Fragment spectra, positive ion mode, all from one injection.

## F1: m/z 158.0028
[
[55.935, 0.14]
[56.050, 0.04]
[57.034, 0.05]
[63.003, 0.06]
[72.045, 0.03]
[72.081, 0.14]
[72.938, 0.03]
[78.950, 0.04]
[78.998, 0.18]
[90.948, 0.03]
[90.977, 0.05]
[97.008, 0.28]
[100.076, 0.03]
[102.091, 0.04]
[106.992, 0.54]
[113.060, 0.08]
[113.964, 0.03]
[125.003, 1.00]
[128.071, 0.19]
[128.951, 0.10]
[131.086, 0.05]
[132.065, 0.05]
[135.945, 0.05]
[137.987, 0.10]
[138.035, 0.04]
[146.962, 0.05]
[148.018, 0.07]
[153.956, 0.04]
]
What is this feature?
Formula: undetermined. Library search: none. tR 7.3 min.

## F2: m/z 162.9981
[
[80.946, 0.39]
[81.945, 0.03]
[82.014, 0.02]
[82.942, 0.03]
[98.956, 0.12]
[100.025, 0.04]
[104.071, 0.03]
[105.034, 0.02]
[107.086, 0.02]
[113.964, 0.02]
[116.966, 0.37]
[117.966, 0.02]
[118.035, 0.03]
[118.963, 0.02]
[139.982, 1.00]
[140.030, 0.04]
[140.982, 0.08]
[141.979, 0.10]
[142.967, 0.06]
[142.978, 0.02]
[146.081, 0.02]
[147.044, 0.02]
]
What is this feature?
Likely inorganic or metal-containing ion. tR 7.4 min.

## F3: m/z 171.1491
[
[55.055, 0.14] "C4H7+"
[57.034, 0.56] "C3H5O+"
[72.045, 0.87] "C3H6NO+ (C6H13N lost)"
[78.997, 0.05]
[83.086, 0.24] "C6H11+ (C3H8N2O lost)"
[86.060, 0.06] "C4H8NO+ (C5H11N lost)"
[87.045, 0.05]
[89.071, 1.00] "C3H9N2O+ (C6H10 lost)"
[89.940, 0.05]
[90.903, 0.12]
[97.008, 0.08]
[100.112, 0.06] "C6H14N+ (C3H5NO lost)"
[117.070, 0.05]
[118.065, 0.07]
[122.019, 0.20]
[130.967, 0.05]
[131.086, 0.18]
[131.930, 0.17]
[132.065, 0.09]
[132.081, 0.27]
[145.101, 0.09]
[146.081, 0.31]
[148.018, 0.06]
[148.977, 0.10]
[149.940, 0.25]
[150.014, 0.32]
[159.104, 0.07]
[171.149, 0.86] "precursor"
]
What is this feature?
C9H19N2O+; most likely C9H18N2O as [M+H]+. No structure assigned. tR 7.4 min.

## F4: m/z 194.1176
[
[51.941, 0.03]
[55.055, 0.04] "C4H7+"
[57.071, 0.06] "C4H9+"
[58.066, 0.28] "C3H8N+"
[67.055, 0.03]
[69.070, 0.03]
[70.066, 0.05] "C4H8N+"
[81.070, 0.05] "C6H9+"
[89.060, 0.09]
[93.070, 0.04] "C7H9+"
[95.086, 0.07] "C7H11+ (C4H5NO2 lost)"
[107.049, 0.04] "C7H7O+ (C4H9NO lost)"
[107.086, 0.04] "C8H11+ (C3H5NO2 lost)"
[109.065, 0.04] "C7H9O+ (C4H7NO lost)"
[109.959, 0.14]
[113.096, 0.04] "C7H13O+ (C4H3NO lost)"
[113.963, 0.04]
[125.964, 0.05]
[131.951, 0.07]
[133.101, 0.03]
[135.044, 0.85] "C8H7O2+ (C3H9N lost)"
[135.118, 0.03]
[136.048, 0.07]
[141.970, 0.07]
[149.961, 0.06]
[170.973, 0.08]
[172.978, 0.03]
[194.118, 1.00] "precursor"
]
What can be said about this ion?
Best ion formula, uncertain: C11H16NO2+. tR 7.4 min.
Structure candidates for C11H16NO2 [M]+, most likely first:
- (3-carboxyphenyl)methyl-trimethylazanium, C[N+](C)(C)Cc1cccc(C(=O)O)c1: 0.47
- (4-carboxyphenyl)methyl-trimethylazanium, C[N+](C)(C)Cc1ccc(C(=O)O)cc1: 0.05
- other: 0.48

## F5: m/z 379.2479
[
[74.097, 1.00]
[81.071, 0.30] "C6H9+"
[83.086, 0.13] "C6H11+"
[95.086, 0.18] "C7H11+"
[107.086, 0.12] "C8H11+"
[109.101, 0.11] "C8H13+"
[119.085, 0.14] "C9H11+"
[121.102, 0.11] "C9H13+"
[133.102, 0.12] "C10H13+"
[145.101, 0.25] "C11H13+"
[147.117, 0.48] "C11H15+"
[149.132, 0.25] "C11H17+"
[159.117, 0.32] "C12H15+"
[161.132, 0.35] "C12H17+"
[173.133, 0.30] "C13H17+"
[175.148, 0.12] "C13H19+"
[189.128, 0.11] "C13H17O+"
[191.143, 0.42] "C13H19O+"
[203.143, 0.14] "C14H19O+"
[223.195, 0.11]
[229.195, 0.15] "C17H25+"
[231.211, 0.19] "C17H27+"
[255.209, 0.14]
[273.221, 0.26]
[289.215, 0.31]
[291.232, 0.31] "C19H31O2+ (C3H4O3 lost)"
[333.243, 0.43] "C21H33O3+ (CH2O2 lost)"
[334.245, 0.17]
]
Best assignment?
C22H35O5+; most likely C22H34O5 as [M+H]+. No structure assigned. tR 7.4 min.

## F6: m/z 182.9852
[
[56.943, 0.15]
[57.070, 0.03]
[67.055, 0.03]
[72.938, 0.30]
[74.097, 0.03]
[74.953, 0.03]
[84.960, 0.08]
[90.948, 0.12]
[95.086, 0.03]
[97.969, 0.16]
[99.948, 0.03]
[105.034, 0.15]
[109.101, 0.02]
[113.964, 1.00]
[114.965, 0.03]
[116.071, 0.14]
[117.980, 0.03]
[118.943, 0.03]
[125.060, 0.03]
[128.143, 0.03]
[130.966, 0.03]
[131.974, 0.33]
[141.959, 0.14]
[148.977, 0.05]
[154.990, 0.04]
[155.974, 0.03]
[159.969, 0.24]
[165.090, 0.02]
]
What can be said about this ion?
Likely inorganic or metal-containing ion. tR 7.4 min.

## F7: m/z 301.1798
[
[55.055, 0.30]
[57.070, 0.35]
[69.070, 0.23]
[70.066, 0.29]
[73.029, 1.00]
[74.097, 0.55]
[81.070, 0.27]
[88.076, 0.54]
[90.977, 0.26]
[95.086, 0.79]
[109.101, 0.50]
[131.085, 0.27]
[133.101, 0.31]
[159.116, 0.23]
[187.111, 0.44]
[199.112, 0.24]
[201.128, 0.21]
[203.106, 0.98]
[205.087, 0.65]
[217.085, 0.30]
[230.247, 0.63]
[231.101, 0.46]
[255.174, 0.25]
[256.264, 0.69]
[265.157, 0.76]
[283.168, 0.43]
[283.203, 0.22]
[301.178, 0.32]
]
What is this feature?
Losses from the precursor: CH2O2 to 255.174. Fragments with one fitting formula: 109.101 C8H13+, 95.086 C7H11+, 88.076 C4H10NO+, 81.070 C6H9+, 74.097 C4H12N+, 73.029 C3H5O2+, 70.066 C4H8N+, 69.070 C5H9+, 57.070 C4H9+, 55.055 C4H7+. Possible markers: 70.066 (proline immonium). Formula: undetermined. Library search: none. tR 7.4 min.

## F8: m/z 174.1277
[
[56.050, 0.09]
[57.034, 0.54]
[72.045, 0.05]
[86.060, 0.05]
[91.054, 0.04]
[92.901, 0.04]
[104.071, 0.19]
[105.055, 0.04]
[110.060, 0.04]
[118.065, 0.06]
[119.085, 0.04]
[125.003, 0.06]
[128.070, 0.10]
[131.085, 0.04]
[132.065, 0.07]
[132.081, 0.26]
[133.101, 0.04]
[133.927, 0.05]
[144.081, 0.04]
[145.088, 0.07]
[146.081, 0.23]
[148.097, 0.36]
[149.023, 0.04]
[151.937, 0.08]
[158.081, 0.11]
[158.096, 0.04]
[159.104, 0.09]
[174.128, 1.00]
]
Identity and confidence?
Best ion formula, uncertain: C12H16N+. tR 7.4 min.

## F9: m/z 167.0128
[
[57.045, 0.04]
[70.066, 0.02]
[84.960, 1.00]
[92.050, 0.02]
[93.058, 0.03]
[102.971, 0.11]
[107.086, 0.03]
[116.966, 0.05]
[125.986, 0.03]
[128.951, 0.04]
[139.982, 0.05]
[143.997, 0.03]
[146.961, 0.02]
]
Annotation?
Likely inorganic or metal-containing ion. tR 7.4 min.

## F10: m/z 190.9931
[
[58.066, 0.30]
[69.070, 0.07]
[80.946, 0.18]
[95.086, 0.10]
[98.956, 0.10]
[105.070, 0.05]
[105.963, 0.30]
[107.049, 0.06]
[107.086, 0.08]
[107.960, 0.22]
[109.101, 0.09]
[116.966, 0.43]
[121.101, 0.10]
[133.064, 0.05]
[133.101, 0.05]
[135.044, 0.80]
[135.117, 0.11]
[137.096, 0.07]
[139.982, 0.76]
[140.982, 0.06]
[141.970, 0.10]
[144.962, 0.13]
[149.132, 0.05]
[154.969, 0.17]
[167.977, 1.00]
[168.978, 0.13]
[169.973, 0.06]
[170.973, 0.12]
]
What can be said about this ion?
Likely inorganic or metal-containing ion. tR 7.4 min.

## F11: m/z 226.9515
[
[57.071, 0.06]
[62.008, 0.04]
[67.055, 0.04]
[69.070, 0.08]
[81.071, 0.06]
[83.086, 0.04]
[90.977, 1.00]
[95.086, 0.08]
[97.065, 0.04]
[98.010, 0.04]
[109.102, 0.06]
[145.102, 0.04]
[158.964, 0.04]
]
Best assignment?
Reads as salt cluster ion (C3H3O6Na4+). tR 7.4 min.

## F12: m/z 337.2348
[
[69.070, 0.02] "C5H9+"
[71.049, 0.02] "C4H7O+"
[74.097, 0.06]
[80.948, 0.02]
[81.070, 0.02] "C6H9+"
[82.993, 0.01]
[83.086, 0.01] "C6H11+"
[87.044, 0.02] "C4H7O2+"
[95.085, 0.02] "C7H11+"
[127.037, 0.11] "C4H8NaO3+"
[129.052, 0.04] "C4H10NaO3+"
[135.116, 0.02]
[135.906, 0.01]
[211.054, 0.01]
[240.967, 0.01]
[337.235, 1.00] "precursor"
]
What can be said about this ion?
Best ion formula, uncertain: C18H34NaO4+. tR 7.4 min.

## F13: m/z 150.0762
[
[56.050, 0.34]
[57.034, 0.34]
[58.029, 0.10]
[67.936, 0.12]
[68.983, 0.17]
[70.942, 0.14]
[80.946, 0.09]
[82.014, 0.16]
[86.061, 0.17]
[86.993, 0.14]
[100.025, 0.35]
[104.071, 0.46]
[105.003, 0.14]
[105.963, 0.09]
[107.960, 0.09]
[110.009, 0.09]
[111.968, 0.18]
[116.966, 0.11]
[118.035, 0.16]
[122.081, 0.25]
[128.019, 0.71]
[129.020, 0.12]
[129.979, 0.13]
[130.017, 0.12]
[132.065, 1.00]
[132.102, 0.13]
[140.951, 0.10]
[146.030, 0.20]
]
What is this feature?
C5H12NO4+; most likely C5H11NO4 as [M+H]+. No structure assigned. tR 7.4 min.

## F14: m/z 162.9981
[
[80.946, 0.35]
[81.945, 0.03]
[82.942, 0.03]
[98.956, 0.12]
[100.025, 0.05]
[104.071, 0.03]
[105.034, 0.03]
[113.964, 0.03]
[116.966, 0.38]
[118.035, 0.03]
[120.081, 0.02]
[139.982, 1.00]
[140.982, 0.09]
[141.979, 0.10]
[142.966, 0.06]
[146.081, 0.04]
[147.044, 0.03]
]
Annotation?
Likely inorganic or metal-containing ion. tR 7.5 min.

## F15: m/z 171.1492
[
[55.055, 0.14] "C4H7+"
[56.050, 0.05] "C3H6N+"
[57.034, 0.57] "C3H5O+"
[57.070, 0.04]
[72.045, 0.96] "C3H6NO+ (C6H13N lost)"
[83.086, 0.29] "C6H11+ (C3H8N2O lost)"
[86.060, 0.06] "C4H8NO+ (C5H11N lost)"
[87.044, 0.05]
[88.953, 0.07]
[89.071, 1.00] "C3H9N2O+ (C6H10 lost)"
[90.904, 0.15]
[100.112, 0.05] "C6H14N+ (C3H5NO lost)"
[118.065, 0.10]
[120.024, 0.04]
[122.019, 0.17]
[131.086, 0.06]
[131.930, 0.16]
[132.004, 0.06]
[132.066, 0.05]
[132.081, 0.26]
[145.089, 0.04]
[146.081, 0.32]
[148.018, 0.08]
[148.977, 0.09]
[149.940, 0.28]
[150.014, 0.31]
[159.105, 0.12]
[171.149, 0.79] "precursor"
]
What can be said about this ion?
C9H19N2O+; most likely C9H18N2O as [M+H]+. No structure assigned. tR 7.5 min.

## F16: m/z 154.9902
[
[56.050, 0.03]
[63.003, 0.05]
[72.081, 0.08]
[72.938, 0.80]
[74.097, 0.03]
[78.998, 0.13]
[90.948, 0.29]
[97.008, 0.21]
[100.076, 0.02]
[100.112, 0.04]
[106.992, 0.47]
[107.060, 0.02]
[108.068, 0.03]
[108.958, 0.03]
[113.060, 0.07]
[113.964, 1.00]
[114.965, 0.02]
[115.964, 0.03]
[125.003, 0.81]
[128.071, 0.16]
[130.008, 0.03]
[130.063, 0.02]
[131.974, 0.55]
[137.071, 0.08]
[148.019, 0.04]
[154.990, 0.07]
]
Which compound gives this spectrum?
Reads as iron adduct ion (FeC4H7N2O+). tR 7.5 min.

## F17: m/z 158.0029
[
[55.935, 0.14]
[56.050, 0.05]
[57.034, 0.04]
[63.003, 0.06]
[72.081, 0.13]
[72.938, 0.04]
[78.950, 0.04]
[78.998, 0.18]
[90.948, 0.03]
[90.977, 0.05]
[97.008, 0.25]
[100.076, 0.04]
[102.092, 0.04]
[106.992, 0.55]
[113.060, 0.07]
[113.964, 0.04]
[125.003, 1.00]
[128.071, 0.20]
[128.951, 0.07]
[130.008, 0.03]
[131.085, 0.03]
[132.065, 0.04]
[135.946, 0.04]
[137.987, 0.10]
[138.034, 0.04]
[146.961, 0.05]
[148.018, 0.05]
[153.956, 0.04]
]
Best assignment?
Formula: undetermined. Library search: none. tR 7.5 min.

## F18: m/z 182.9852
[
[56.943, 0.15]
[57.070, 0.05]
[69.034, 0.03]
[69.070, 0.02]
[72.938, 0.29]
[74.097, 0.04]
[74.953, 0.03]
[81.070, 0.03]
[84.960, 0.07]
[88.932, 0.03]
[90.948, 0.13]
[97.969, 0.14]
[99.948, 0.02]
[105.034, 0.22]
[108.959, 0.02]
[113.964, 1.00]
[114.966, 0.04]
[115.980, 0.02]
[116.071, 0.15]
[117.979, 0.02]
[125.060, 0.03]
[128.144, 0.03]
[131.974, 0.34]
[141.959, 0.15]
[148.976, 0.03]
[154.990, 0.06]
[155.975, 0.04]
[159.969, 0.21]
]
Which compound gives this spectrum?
Likely inorganic or metal-containing ion. tR 7.5 min.

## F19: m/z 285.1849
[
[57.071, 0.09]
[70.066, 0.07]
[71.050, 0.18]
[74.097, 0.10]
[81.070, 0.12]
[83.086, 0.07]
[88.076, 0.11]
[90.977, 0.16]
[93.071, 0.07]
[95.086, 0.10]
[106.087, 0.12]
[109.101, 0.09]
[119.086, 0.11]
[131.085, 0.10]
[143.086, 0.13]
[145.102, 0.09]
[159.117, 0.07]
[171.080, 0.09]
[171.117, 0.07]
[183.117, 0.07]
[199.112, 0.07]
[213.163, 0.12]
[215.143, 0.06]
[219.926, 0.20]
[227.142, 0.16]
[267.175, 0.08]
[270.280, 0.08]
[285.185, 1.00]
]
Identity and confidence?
Losses from the precursor: H2O to 267.175. Fragments with one fitting formula: 171.117 C13H15+, 159.117 C12H15+, 145.102 C11H13+, 143.086 C11H11+, 131.085 C10H11+, 119.086 C9H11+, 109.101 C8H13+, 106.087 C4H12NO2+, 95.086 C7H11+, 83.086 C6H11+, 81.070 C6H9+, 71.050 C4H7O+. Formula: undetermined. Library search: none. tR 7.5 min.

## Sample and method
Source given for the study: environmental samples
Mass spectrometer: Q Exactive HF
Preparation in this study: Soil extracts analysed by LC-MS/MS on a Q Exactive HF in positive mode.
Material: forest soil
Method: positive mode LC-MS/MS, Q Exactive HF
Setting: forest
Study: Tuebingen Forest Soil Meta-Metabolome
MassIVE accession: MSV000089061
